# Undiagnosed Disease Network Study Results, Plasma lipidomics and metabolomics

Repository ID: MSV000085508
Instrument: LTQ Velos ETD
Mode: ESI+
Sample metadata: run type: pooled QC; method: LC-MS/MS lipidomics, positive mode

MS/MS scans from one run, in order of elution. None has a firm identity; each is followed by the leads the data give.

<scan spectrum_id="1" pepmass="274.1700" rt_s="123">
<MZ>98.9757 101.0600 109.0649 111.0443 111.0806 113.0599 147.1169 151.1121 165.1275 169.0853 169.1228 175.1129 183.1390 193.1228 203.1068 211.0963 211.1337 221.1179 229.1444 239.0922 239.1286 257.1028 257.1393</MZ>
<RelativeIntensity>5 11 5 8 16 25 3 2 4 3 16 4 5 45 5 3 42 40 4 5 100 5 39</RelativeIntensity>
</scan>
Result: No confident match or formula.

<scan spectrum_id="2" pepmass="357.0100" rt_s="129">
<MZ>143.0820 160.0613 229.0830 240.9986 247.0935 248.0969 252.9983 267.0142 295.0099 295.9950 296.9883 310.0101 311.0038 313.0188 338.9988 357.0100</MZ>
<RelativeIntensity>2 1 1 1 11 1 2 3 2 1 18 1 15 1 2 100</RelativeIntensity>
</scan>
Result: Losses from the precursor: CH2O2 to 311.0038, C2H4O2 to 296.9883. Fragments with one fitting formula: 143.0820 C6H11N2O2+.

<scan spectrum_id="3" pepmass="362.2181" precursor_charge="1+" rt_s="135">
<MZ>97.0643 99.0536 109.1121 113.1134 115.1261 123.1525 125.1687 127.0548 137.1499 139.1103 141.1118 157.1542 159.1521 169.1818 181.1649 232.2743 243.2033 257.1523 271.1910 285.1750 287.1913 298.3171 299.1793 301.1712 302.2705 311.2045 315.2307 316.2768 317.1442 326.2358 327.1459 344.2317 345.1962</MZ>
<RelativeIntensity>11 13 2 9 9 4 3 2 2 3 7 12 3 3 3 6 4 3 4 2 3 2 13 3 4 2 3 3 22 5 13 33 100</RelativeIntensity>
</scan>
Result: Ion formula C17H32NO7+; adduct and structure open. This scan alone may not settle the call.

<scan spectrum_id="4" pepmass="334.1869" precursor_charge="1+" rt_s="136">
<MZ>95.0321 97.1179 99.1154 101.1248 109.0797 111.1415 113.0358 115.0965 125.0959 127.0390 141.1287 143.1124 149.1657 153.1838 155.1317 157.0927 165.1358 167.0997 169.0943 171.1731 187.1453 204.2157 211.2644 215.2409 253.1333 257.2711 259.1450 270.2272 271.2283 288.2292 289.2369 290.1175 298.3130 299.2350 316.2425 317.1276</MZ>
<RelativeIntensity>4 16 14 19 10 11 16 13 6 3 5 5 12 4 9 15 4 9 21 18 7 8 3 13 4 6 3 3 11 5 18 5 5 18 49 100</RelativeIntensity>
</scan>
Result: Ion formula C15H28NO7+; adduct and structure open. This scan alone may not settle the call. Some main peaks are unassigned, so the spectrum may be mixed.

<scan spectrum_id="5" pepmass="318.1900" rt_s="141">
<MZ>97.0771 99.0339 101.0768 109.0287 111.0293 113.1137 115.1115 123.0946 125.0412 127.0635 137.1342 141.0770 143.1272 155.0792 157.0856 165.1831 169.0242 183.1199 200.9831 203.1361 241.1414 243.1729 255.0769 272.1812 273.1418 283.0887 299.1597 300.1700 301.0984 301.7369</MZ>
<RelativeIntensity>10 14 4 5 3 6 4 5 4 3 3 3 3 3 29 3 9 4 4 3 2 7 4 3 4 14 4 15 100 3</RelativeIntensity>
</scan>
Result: Ion formula C15H28NO6+; adduct and structure open. This scan alone may not settle the call. Some main peaks are unassigned, so the spectrum may be mixed.

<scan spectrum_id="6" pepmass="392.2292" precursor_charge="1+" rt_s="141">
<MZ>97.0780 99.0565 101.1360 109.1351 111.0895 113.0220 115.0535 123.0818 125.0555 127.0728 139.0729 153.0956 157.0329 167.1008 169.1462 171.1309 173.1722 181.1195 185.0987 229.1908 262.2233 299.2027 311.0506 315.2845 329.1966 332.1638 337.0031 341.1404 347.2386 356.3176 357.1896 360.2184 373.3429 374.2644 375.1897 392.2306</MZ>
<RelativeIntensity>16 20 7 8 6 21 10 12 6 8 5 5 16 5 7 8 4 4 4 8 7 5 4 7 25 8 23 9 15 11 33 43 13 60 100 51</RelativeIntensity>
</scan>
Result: Ion formula probably C18H34NO8+. This scan alone may not settle the call.

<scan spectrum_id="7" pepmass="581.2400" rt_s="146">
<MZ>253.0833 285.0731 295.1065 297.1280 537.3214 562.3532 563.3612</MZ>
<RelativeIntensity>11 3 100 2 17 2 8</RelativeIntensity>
<ann>"C11H13N2O5+" "" "C14H17NO6+•" "" "" "" ""</ann>
</scan>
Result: Ion formula probably C33H33N4O6+. Likely class: Tetrapyrroles and derivatives. This scan alone may not settle the call. Confidence 0.73.

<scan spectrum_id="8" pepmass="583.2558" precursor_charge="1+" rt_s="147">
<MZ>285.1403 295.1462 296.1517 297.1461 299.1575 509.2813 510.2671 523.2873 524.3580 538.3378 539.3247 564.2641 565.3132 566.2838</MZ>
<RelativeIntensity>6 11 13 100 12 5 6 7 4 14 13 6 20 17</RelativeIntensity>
<ann>"C20H17N2+" "C18H19N2O2+" "C18H20N2O2+•" "C14H21N2O5+" "" "" "" "" "" "" "" "" "" ""</ann>
</scan>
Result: Ion formula probably C33H35N4O6+. This scan alone may not settle the call. Confidence 0.84.

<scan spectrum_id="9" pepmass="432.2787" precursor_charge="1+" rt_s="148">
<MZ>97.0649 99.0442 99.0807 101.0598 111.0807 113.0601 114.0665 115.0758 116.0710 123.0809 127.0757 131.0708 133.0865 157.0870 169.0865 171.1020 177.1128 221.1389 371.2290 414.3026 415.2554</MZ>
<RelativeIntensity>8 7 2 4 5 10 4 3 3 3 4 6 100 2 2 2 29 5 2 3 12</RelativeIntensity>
<ann>"C6H9O+" "C5H7O2+" "" "" "C7H11O+" "C6H9O2+" "" "" "" "" "" "C6H11O3+" "C6H13O3+" "" "" "" "C8H17O4+" "C10H21O5+" "" "" "C18H39O10+ (NH3 lost)"</ann>
</scan>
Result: Likely Nonaethylene glycol, OCCOCCOCCOCCOCCOCCOCCOCCOCCO (C18H38O10, [M+NH4]+). Likely class: Organooxygen compounds. Confidence 0.88.
Ranked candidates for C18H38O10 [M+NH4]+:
- Nonaethylene glycol, OCCOCCOCCOCCOCCOCCOCCOCCOCCO, p=0.88
- other, p=0.12

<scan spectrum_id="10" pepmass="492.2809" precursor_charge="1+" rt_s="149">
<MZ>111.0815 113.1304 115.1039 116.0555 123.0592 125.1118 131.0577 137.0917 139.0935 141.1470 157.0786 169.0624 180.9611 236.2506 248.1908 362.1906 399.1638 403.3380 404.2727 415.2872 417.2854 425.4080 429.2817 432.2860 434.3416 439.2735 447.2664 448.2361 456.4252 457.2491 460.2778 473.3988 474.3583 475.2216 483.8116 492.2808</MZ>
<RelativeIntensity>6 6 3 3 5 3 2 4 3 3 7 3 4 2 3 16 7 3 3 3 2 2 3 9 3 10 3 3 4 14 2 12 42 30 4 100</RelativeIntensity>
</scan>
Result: Ion formula C23H42NO10+; adduct and structure open. This scan alone may not settle the call.

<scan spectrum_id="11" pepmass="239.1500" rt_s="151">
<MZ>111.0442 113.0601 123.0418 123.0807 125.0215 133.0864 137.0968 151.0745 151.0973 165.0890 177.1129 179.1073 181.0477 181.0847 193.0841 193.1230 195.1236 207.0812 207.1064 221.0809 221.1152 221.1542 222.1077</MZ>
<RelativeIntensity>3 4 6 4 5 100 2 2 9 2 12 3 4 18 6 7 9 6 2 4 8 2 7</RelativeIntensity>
<ann>"" "" "" "" "" "C6H13O3+" "" "" "C6H15O4+ (C4H8O2 lost)" "" "C8H17O4+ (C2H6O2 lost)" "" "" "" "" "" "C8H19O5+ (C2H4O lost)" "" "" "" "" "" ""</ann>
</scan>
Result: Likely pentaethylene glycol, OCCOCCOCCOCCOCCO (C10H22O6, [M+H]+). Likely class: Organooxygen compounds. Confidence 0.87.
Ranked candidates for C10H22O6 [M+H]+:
- pentaethylene glycol, OCCOCCOCCOCCOCCO, p=0.87
- other, p=0.13

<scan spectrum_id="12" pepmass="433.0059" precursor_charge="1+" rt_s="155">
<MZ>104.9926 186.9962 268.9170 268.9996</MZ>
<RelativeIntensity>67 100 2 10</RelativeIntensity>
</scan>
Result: Reads as salt cluster ion (C10H15O10Na6+). Confidence 0.87.

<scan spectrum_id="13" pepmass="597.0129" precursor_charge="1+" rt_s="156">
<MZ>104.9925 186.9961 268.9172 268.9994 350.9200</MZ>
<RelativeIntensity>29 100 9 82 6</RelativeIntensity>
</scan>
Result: Reads as salt cluster ion (C14H21O14Na8+). Confidence 0.94.

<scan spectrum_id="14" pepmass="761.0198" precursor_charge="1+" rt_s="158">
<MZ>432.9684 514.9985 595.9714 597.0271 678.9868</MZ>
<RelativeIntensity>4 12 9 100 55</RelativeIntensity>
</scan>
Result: Reads as salt cluster ion (C18H27O18Na10+). This scan alone may not settle the call. Confidence 0.84.

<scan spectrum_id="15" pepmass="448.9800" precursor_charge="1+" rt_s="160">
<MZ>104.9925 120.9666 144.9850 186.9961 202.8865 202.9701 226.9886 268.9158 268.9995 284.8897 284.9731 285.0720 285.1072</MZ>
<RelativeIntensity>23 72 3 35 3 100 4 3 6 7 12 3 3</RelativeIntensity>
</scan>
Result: Likely inorganic or metal-containing ion. Confidence 0.80.

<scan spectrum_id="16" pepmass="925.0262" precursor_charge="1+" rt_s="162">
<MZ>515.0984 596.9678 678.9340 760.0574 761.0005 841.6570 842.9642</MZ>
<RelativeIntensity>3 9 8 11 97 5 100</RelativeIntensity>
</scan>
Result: Reads as salt cluster ion (C22H33O22Na12+). This scan alone may not settle the call. Confidence 0.84.
